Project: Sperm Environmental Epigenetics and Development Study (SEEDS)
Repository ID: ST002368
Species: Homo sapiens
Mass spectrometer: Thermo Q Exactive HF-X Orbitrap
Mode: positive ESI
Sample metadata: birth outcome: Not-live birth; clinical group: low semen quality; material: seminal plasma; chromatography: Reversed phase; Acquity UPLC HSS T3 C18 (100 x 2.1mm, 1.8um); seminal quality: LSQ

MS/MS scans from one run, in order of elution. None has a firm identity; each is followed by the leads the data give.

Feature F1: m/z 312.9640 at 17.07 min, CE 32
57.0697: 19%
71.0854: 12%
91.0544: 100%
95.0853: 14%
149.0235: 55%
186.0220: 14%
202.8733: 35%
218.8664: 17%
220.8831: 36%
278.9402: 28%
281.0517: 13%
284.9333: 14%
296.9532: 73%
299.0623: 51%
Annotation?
By mass alone: 95.0853 C7H11+, 91.0544 C7H7+, 71.0854 C5H11+, 57.0697 C4H9+. The spectrum may be mixed.

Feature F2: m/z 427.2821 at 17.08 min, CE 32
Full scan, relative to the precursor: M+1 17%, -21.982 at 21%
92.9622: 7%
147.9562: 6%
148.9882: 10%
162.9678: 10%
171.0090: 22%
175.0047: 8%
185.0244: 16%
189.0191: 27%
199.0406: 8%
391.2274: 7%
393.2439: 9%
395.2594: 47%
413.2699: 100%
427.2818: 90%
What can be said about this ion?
The ion is C25H40NaO4+. This scan alone may not settle the call.

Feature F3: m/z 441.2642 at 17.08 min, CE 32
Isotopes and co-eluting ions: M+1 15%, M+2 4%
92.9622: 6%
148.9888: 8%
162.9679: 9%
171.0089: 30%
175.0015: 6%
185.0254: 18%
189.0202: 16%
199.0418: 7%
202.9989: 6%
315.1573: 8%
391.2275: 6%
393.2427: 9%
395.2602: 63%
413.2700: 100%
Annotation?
Neutral losses: CO to 413.2700, CH2O2 to 395.2602.

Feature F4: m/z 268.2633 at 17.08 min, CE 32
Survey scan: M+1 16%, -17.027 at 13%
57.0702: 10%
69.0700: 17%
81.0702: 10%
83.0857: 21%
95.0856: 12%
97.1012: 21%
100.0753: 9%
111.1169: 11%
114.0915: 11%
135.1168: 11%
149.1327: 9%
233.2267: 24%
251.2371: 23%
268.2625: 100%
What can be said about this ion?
Tentatively the lipid FA 17:1 amide (C17H33NO, [M+H]+). (p = 0.55).
Peak assignments: 268.2625 precursor | 251.2371 C17H31O+ | 233.2267 C17H29+ | 135.1168 C10H15+ | 114.0915 C6H12NO+ | 111.1169 C8H15+ | 100.0753 C5H10NO+ | 97.1012 C7H13+ | 95.0856 C7H11+ | 83.0857 C6H11+ | 81.0702 C6H9+ | 69.0700 C5H9+ | 57.0702 C4H9+

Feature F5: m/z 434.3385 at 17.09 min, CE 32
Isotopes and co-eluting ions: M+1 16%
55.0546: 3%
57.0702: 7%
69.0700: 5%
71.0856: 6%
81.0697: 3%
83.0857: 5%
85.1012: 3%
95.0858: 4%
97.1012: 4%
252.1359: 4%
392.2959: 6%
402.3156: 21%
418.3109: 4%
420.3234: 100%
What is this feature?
By mass alone: 71.0856 C5H11+, 69.0700 C5H9+, 57.0702 C4H9+. Ranked ion formulas (unconfirmed): C25H44N3O3+ (68% of fragment height).

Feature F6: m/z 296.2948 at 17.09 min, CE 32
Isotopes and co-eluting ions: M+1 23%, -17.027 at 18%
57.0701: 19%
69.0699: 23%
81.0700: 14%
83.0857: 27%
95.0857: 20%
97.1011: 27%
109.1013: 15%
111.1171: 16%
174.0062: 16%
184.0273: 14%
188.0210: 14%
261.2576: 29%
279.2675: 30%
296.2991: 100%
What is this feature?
Neutral losses: NH3 to 279.2675, H2O + NH3 to 261.2576. Ranked ion formulas (unconfirmed): C19H38NO+ (74% of fragment height). The first would be C19H37NO as [M+H]+. Assuming C19H38NO+: main product ions: 279.2675 C19H35O+, 261.2576 C19H33+, 111.1171 C8H15+, 109.1013 C8H13+, 97.1011 C7H13+, 95.0857 C7H11+, 83.0857 C6H11+, 81.0700 C6H9+, 69.0699 C5H9+, 57.0701 C4H9+.

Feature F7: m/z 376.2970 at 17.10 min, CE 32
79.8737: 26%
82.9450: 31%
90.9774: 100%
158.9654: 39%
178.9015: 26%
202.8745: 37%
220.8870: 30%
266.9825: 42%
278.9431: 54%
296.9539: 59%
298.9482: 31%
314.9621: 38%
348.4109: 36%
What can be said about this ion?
Ion formula probably C22H43KNO+. This ion alone may not settle the call. The spectrum may be mixed.

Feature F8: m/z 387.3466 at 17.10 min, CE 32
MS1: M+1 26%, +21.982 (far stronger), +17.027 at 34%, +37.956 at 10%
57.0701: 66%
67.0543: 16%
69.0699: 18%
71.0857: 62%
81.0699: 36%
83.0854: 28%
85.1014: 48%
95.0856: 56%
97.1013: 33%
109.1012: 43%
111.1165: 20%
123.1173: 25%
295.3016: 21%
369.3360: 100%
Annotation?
Tentatively the lipid MG 20:0 (C23H46O4, [M+H]+). (p = 0.66).
Peak assignments: 369.3360 C23H45O3+ | 123.1173 C9H15+ | 111.1165 C8H15+ | 109.1012 C8H13+ | 97.1013 C7H13+ | 95.0856 C7H11+ | 85.1014 C6H13+ | 83.0854 C6H11+ | 81.0699 C6H9+ | 71.0857 C5H11+ | 69.0699 C5H9+ | 67.0543 C5H7+ | 57.0701 C4H9+

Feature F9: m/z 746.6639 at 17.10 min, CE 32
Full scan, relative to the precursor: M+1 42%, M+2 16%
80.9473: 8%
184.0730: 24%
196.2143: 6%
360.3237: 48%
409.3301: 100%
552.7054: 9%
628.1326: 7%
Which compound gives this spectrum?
Ranked ion formulas (unconfirmed): C47H88NO5+ (67% of fragment height); C45H89NNaO5+ (67% of fragment height).

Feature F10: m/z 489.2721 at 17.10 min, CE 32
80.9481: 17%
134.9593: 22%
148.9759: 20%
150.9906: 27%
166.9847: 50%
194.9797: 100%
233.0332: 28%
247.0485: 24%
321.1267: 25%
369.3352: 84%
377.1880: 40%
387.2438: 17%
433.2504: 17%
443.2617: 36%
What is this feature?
Unknown.

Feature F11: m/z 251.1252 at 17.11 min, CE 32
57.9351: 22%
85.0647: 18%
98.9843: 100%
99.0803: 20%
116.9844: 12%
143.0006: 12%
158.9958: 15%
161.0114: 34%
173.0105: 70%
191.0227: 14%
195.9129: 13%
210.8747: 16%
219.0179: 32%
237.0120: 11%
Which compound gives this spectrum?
By mass alone: 99.0803 C6H11O+, 85.0647 C5H9O+. The spectrum may be mixed.

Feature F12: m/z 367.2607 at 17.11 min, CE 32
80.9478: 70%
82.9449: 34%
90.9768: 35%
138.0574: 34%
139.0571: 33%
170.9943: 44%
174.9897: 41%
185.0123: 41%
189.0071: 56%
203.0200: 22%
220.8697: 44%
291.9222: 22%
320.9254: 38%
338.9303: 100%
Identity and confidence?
The ion is C23H36NaO2+. This ion alone may not settle the call. The spectrum may be mixed.

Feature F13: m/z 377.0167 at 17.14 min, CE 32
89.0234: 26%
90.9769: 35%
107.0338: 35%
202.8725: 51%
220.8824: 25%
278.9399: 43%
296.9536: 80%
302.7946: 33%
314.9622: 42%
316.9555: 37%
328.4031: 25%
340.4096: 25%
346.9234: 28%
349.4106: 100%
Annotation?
Likely inorganic or metal-containing ion. (p = 0.80) The spectrum may be mixed.

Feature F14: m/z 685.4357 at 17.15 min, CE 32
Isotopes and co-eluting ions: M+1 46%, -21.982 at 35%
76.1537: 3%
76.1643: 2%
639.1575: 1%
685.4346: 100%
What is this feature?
The ion is C42H63NaO4P+. This ion alone may not settle the call.

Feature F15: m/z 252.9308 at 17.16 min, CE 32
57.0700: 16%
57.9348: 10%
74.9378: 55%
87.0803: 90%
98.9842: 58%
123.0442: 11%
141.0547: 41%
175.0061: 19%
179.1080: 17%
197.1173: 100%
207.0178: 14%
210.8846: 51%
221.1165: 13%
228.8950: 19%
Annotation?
Neutral losses: C3H6 to 210.8846. The spectrum may be mixed.
